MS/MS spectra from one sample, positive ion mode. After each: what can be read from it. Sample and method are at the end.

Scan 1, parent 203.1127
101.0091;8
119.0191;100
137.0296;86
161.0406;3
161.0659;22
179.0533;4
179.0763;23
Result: Probably not a sample metabolite as such: magnesium adduct ion, MgC8H19O4+. Observed at 56 s.

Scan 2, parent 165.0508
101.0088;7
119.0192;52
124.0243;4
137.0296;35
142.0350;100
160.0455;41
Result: Probably not a sample metabolite as such: magnesium adduct ion, MgC6H9N2O2+. Observed at 47 s.

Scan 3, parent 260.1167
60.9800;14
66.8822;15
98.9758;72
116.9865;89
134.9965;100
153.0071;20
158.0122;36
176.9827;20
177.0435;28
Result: Probably not a sample metabolite as such: calcium adduct ion, CaC10H22NO4+. Observed at 55 s.

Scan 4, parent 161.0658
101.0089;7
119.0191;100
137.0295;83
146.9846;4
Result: Probably not a sample metabolite as such: magnesium adduct ion, MgC5H13O4+. Observed at 57 s.

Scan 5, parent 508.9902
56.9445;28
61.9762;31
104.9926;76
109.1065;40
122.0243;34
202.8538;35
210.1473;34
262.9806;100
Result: Reads as inorganic or metal-containing ion. This scan alone may not settle the call. Observed at 51 s.

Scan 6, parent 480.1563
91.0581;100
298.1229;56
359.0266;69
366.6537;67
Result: Reads as siloxane background ion. This scan alone may not settle the call. Observed at 52 s.

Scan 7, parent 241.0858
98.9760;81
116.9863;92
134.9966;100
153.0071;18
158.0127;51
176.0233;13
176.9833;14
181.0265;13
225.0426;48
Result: Probably not a sample metabolite as such: calcium adduct ion, CaC9H17N2O3+. The spectrum may be mixed. Observed at 48 s.

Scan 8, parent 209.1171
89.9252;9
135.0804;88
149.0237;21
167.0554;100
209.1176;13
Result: Ion formula C12H17O3+; adduct and structure open. Possibly formed in the source. Some main peaks are unassigned, so the spectrum may be mixed. The spectrum may be mixed. Observed at 53 s.

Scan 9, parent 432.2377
119.0856;100 "C9H11+"
135.0807;36 "C9H11O+"
208.9587;13
248.8875;14
275.0179;14
301.3671;14
345.9780;13
349.7483;13
Result: Best ion formula, uncertain: C24H34NO6+. Observed at 57 s.

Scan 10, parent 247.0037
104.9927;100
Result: Formula candidates: C5H12O7PS+ (62% of fragment height). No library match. Observed at 50 s.

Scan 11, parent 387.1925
57.0708;8 "C4H9+"
71.0499;7 "C4H7O+"
83.0498;18 "C5H7O+"
101.0601;9 "C5H9O2+"
175.0155;55
227.0469;5 "C12H7N2O3+"
231.0769;14 "C12H11N2O3+"
275.0671;17 "C13H11N2O5+"
331.1304;100 "C17H19N2O5+ (loss of C4H8)"
387.1938;6 "C21H27N2O5+ precursor"
Result: Best ion formula, uncertain: C21H27N2O5+. Observed at 51 s.

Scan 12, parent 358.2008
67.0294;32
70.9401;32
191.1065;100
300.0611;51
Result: Best ion formula, uncertain: C21H28NO4+. Some main peaks are unassigned, so the spectrum may be mixed. Observed at 52 s.

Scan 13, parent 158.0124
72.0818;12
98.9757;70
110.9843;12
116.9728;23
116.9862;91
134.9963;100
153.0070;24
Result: Reads as inorganic or metal-containing ion. Observed at 51 s.

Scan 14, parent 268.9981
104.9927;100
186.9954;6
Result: Probably not a sample metabolite as such: salt cluster ion, C6H9O6Na4+. Observed at 55 s.

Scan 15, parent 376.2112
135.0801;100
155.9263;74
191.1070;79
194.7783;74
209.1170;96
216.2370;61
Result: Likely Bisphenol A (2,3-dihydroxypropyl) glycidyl ether, CC(C)(c1ccc(OCC(O)CO)cc1)c1ccc(OCC2CO2)cc1 (C21H26O5, [M+NH4]+). Observed at 50 s.

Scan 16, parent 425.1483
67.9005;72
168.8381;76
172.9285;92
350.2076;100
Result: Best ion formula, uncertain: C21H26KN2O5+. Another ion of the same compound would help confirm this. Some main peaks are unassigned, so the spectrum may be mixed. Observed at 51 s.

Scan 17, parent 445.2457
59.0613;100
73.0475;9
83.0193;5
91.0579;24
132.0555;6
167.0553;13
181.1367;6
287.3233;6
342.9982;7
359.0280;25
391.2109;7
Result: No formula scored well. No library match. Observed at 49 s.

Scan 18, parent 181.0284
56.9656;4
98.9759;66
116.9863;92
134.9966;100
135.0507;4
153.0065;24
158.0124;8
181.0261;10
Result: Probably not a sample metabolite as such: calcium adduct ion, CaC6H9N2O2+. Observed at 53 s.

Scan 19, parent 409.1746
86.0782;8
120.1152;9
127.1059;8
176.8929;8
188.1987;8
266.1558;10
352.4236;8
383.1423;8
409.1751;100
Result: Best ion formula, uncertain: C21H26N2NaO5+. Another ion of the same compound would help confirm this. Observed at 51 s.

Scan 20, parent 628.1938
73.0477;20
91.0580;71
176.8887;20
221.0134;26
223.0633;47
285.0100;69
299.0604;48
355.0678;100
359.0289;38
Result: Reads as siloxane background ion. Observed at 56 s.

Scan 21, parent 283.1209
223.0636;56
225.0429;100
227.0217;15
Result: Reads as siloxane background ion. Observed at 54 s.

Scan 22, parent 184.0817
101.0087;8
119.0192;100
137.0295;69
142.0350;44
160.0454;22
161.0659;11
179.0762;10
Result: Probably not a sample metabolite as such: magnesium adduct ion, MgC7H14NO3+. Observed at 54 s.

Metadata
Species: Homo sapiens
MS platform: Thermo Scientific Q Exactive Orbitrap
Run details: method: lipidomics positive mode; clinical group: secondary progressive multiple sclerosis; material: cerebrospinal fluid; treatment: intracerebroventricular transplantation of allogeneic neural stem cells; time: run-in end (before transplantation); time group: REND
Title: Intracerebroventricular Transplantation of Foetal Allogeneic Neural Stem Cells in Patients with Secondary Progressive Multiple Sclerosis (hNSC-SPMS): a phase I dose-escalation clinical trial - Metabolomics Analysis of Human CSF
